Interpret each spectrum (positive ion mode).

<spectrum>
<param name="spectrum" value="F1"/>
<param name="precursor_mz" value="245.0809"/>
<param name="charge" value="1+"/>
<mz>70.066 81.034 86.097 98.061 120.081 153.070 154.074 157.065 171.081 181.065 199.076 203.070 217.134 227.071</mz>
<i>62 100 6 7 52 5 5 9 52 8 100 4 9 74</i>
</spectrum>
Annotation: Neutral losses: H2O to 227.071, CH2O2 to 199.076, C2H2O3 to 171.081. Small ions: 98.061 C5H8NO+, 86.097 C5H12N+, 81.034 C5H5O+, 70.066 C4H8N+. It comes off at 9.4 min.

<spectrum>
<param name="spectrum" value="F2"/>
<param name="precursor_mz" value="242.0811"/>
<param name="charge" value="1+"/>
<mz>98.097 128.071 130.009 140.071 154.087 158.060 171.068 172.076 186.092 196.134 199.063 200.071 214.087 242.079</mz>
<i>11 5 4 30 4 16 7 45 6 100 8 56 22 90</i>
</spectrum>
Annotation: Neutral losses: CO to 214.087, C2H2O to 200.071. Small ions: 140.071 C7H10NO2+, 128.071 C6H10NO2+, 98.097 C6H12N+. It comes off at 9.4 min.

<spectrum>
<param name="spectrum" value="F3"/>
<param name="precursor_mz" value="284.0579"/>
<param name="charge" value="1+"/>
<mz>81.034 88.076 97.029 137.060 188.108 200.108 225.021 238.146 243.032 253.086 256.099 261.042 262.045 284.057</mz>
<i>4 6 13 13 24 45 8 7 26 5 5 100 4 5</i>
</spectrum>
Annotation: Small ions: 97.029 C5H5O2+, 88.076 C4H10NO+. It comes off at 9.4 min.

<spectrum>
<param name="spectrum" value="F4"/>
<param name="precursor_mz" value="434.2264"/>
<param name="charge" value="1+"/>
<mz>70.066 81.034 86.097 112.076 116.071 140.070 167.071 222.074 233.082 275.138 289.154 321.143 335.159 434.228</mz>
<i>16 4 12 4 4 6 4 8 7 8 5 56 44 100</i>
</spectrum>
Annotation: Small ions: 116.071 C5H10NO2+, 112.076 C6H10NO+, 86.097 C5H12N+, 81.034 C5H5O+, 70.066 C4H8N+. It comes off at 9.4 min.

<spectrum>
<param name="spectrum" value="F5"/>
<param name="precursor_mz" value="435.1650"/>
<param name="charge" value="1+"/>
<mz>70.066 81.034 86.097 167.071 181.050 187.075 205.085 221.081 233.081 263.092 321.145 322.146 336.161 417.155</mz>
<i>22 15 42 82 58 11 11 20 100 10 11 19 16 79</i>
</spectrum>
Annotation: Small ions: 167.071 C9H11O3+, 86.097 C5H12N+, 81.034 C5H5O+. It comes off at 9.4 min.

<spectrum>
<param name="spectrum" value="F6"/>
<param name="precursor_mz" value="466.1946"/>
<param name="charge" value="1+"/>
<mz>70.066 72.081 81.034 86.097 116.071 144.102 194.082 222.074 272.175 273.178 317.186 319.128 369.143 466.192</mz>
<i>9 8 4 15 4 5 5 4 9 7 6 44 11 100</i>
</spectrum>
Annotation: Small ions: 116.071 C5H10NO2+, 86.097 C5H12N+, 81.034 C5H5O+, 72.081 C4H10N+, 70.066 C4H8N+. It comes off at 9.4 min.

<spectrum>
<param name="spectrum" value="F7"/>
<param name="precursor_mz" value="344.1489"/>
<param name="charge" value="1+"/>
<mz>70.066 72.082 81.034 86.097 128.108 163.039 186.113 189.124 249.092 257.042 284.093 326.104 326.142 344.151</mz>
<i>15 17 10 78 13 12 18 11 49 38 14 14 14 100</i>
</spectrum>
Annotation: Best ion formula, uncertain: C19H22NO5+. (p = 0.72). It comes off at 9.4 min.
Peak formulas, by exact mass: m/z 344.151 C19H22NO5+ precursor; m/z 284.093 C16H14NO4+ (loss of C3H8O); m/z 249.092 C17H13O2+ (loss of C2H9NO3); m/z 186.113 C9H16NO3+; m/z 163.039 C9H7O3+; m/z 128.108 C7H14NO+; m/z 86.097 C5H12N+; m/z 81.034 C5H5O+; m/z 72.082 C4H10N+; m/z 70.066 C4H8N+

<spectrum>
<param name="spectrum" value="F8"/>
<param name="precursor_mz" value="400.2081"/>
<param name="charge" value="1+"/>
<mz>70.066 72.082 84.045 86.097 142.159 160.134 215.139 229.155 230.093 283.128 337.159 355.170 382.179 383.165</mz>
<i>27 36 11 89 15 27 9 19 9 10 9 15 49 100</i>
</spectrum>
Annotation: Small ions: 160.134 C8H18NO2+, 142.159 C9H20N+, 86.097 C5H12N+, 84.045 C4H6NO+. It comes off at 9.4 min.

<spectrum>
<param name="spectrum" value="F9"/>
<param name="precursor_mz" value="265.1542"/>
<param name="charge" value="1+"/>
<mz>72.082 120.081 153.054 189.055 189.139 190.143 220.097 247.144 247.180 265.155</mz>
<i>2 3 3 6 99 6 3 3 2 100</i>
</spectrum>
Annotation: C14H21N2O3+; most likely C14H20N2O3 as [M+H]+. No structure assigned. (p = 0.80). It comes off at 9.4 min.
Peak formulas, by exact mass: m/z 265.155 C14H21N2O3+ precursor; m/z 189.139 C12H17N2+ (loss of C2H4O3)

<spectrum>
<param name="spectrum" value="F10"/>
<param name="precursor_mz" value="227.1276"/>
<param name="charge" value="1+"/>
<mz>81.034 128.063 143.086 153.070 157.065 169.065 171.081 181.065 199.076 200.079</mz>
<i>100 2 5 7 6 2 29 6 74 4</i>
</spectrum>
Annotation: C12H19O4+; most likely C12H18O4 as [M+H]+. No structure assigned. It comes off at 9.4 min.

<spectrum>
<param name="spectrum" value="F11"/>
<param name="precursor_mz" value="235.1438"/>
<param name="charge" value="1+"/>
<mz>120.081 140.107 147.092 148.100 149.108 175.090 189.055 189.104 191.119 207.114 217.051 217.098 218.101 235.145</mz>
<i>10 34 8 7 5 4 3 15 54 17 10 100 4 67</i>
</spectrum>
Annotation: Best ion formula, uncertain: C13H19N2O2+. Possibly formed in the source. (p = 0.87). It comes off at 9.4 min.
Peak formulas, by exact mass: m/z 235.145 C13H19N2O2+ precursor; m/z 207.114 C11H15N2O2+ (loss of C2H4); m/z 191.119 C11H15N2O+ (loss of C2H4O); m/z 149.108 C9H13N2+ (loss of C4H6O2); m/z 147.092 C9H11N2+ (loss of C4H8O2); m/z 140.107 C8H14NO+ (loss of C5H5NO); m/z 120.081 C8H10N+

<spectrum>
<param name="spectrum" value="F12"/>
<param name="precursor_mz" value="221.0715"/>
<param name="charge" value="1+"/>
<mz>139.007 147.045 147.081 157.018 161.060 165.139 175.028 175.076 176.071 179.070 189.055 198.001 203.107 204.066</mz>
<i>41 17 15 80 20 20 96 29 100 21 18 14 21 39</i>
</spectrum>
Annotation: No annotation. It comes off at 9.4 min.

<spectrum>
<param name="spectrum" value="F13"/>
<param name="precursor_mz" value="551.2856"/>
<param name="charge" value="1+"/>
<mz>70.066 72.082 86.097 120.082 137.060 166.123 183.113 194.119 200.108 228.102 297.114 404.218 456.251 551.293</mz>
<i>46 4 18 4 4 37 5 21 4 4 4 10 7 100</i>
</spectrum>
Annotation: Small ions: 166.123 C10H16NO+, 120.082 C8H10N+, 86.097 C5H12N+. It comes off at 9.4 min.

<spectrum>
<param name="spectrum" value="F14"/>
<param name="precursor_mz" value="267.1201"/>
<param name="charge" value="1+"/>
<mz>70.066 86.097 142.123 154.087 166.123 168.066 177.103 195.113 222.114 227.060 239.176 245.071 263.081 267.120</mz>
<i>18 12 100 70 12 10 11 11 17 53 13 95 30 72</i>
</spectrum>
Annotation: No confident match or formula. It comes off at 9.4 min.

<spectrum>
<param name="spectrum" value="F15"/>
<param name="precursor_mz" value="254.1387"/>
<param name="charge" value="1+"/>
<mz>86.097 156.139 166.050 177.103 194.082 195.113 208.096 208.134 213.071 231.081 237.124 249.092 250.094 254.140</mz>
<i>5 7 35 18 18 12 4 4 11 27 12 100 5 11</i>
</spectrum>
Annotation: Small ions: 156.139 C9H18NO+, 86.097 C5H12N+. It comes off at 9.4 min.

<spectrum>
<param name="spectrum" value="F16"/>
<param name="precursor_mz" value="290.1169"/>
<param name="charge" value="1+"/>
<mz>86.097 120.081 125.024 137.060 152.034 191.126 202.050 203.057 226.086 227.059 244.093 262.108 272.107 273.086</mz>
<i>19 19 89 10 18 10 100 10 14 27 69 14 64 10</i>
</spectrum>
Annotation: Neutral losses: H2O to 272.107. Small ions: 125.024 C6H5O3+, 120.081 C8H10N+, 86.097 C5H12N+. It comes off at 9.4 min.

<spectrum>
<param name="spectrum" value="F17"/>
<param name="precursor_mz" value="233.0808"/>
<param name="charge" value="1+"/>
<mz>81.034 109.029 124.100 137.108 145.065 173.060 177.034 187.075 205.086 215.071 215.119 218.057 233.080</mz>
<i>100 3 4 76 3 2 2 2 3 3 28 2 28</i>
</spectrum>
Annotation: C13H13O4+; most likely C13H12O4 as [M+H]+. No structure assigned. It comes off at 9.4 min.

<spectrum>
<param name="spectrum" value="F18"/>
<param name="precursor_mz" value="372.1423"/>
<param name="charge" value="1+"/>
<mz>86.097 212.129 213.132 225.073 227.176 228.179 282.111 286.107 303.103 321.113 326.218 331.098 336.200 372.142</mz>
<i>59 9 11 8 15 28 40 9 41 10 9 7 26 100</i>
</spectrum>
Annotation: Best ion formula, uncertain: C18H23NNaO6+. Another ion of the same compound would help confirm this. It comes off at 9.4 min.

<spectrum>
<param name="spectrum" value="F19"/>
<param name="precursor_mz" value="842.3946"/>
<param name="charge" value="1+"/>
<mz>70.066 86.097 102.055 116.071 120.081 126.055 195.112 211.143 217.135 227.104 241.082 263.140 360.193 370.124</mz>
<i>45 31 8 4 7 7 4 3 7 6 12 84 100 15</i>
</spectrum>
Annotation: Small ions: 126.055 C6H8NO2+, 120.081 C8H10N+, 102.055 C4H8NO2+, 86.097 C5H12N+, 70.066 C4H8N+. It comes off at 9.4 min.

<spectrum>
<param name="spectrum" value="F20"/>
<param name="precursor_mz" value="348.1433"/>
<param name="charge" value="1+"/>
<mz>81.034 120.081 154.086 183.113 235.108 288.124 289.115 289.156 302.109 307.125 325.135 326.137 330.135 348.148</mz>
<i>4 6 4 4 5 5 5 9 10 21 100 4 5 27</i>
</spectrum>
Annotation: Best ion formula, uncertain: C18H22NO6+. This scan alone may not settle the call. Much of the strong signal is not assigned to this ion. It comes off at 9.4 min.

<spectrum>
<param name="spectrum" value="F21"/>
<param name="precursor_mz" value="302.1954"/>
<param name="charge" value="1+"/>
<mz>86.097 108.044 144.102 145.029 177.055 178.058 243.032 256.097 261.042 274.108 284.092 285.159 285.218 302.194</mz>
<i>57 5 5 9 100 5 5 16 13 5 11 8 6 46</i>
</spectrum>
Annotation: Small ions: 86.097 C5H12N+. It comes off at 9.4 min.

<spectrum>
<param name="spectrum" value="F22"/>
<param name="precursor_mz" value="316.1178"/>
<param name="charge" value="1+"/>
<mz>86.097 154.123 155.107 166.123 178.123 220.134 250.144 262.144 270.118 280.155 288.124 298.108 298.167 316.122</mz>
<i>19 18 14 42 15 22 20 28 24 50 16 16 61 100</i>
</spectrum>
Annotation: Neutral losses: H2O to 298.108, CO to 288.124. Small ions: 166.123 C10H16NO+, 155.107 C9H15O2+, 154.123 C9H16NO+, 86.097 C5H12N+. It comes off at 9.4 min.

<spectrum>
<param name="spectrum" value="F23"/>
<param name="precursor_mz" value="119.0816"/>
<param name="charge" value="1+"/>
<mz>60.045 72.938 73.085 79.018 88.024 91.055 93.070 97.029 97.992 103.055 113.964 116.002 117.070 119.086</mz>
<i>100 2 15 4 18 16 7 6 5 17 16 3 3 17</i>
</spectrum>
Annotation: Best ion formula, uncertain: C4H11N2O2+. This spectrum alone may not be enough to confirm it. (p = 0.84). It comes off at 9.4 min.
Peak formulas, by exact mass: m/z 60.045 C2H6NO+ (loss of C2H5NO)

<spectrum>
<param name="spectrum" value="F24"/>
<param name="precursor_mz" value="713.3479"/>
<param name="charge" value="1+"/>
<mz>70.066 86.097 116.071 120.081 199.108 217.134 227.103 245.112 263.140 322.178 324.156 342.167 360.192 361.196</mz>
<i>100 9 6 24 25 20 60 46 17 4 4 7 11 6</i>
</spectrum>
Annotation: Small ions: 120.081 C8H10N+, 116.071 C5H10NO2+, 86.097 C5H12N+, 70.066 C4H8N+. It comes off at 9.4 min.

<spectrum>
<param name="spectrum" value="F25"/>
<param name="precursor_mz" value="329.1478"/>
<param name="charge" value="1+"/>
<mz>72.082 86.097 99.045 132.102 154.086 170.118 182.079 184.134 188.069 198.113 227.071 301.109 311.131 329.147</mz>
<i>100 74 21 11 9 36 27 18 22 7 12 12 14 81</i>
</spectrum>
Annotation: C16H22N2NaO4+; most likely C16H22N2O4 as [M+Na]+. No structure assigned. Likely class: Carboxylic acids and derivatives. Another ion of the same compound would help confirm this. (p = 0.88). It comes off at 9.4 min.
Peak formulas, by exact mass: m/z 329.147 C16H22N2NaO4+ precursor; m/z 227.071 C14H11O3+; m/z 198.113 C10H16NO3+; m/z 188.069 C9H11NNaO2+; m/z 184.134 C10H18NO2+; m/z 182.079 C7H13NNaO3+; m/z 170.118 C9H16NO2+; m/z 154.086 C8H12NO2+; m/z 132.102 C6H14NO2+; m/z 99.045 C5H7O2+; m/z 86.097 C5H12N+; m/z 72.082 C4H10N+

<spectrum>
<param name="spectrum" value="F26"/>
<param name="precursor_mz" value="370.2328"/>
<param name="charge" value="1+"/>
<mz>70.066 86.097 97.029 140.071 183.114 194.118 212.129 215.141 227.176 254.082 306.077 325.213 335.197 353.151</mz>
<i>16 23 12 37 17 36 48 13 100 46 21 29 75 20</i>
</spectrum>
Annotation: The ion is C18H32N3O5+. This scan alone may not settle the call. (p = 0.92). It comes off at 9.4 min.
Peak formulas, by exact mass: m/z 335.197 C18H27N2O4+ (loss of H2O + NH3); m/z 325.213 C17H29N2O4+ (loss of CH3NO); m/z 227.176 C12H23N2O2+; m/z 215.141 C10H19N2O3+; m/z 212.129 C11H18NO3+; m/z 194.118 C11H16NO2+; m/z 183.114 C9H15N2O2+; m/z 140.071 C7H10NO2+; m/z 97.029 C5H5O2+; m/z 86.097 C5H12N+; m/z 70.066 C4H8N+

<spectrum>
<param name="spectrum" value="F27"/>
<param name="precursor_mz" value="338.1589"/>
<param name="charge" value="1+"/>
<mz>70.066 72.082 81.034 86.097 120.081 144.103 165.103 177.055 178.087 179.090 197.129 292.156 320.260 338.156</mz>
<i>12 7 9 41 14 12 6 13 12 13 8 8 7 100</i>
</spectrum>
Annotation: Small ions: 165.103 C9H13N2O+, 144.103 C7H14NO2+, 120.081 C8H10N+, 86.097 C5H12N+, 81.034 C5H5O+, 72.082 C4H10N+, 70.066 C4H8N+. It comes off at 9.4 min.

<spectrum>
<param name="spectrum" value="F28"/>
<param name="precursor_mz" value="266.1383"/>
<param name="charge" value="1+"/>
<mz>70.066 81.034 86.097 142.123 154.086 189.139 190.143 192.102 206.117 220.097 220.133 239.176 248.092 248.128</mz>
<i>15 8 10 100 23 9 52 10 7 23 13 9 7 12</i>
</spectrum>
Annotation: Best ion formula, uncertain: C14H20NO4+. (p = 0.52). It comes off at 9.4 min.
Peak formulas, by exact mass: m/z 220.133 C13H18NO2+ (loss of CH2O2); m/z 206.117 C12H16NO2+ (loss of C2H4O2); m/z 192.102 C11H14NO2+ (loss of C3H6O2); m/z 154.086 C8H12NO2+; m/z 142.123 C8H16NO+; m/z 86.097 C5H12N+; m/z 81.034 C5H5O+; m/z 70.066 C4H8N+

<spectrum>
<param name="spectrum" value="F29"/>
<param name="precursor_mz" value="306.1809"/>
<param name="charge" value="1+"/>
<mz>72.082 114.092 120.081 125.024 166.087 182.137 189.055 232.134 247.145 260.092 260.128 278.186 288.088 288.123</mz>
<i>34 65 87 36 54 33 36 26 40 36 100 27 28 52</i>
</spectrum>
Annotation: Best ion formula, uncertain: C16H24N3O3+. (p = 0.56). It comes off at 9.4 min.
Peak formulas, by exact mass: m/z 247.145 C14H19N2O2+ (loss of C2H5NO); m/z 232.134 C14H18NO2+ (loss of C2H6N2O); m/z 189.055 C11H9O3+; m/z 166.087 C9H12NO2+; m/z 125.024 C6H5O3+; m/z 120.081 C8H10N+; m/z 114.092 C6H12NO+; m/z 72.082 C4H10N+

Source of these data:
Source given for the study: cereal vinegar sediment (food)
Instrument: Q Exactive HF-X
This injection: extract: 80% methanol; material: cereal vinegar sediment; method: positive mode, HSS T3, Q Exactive HF-X
Dataset: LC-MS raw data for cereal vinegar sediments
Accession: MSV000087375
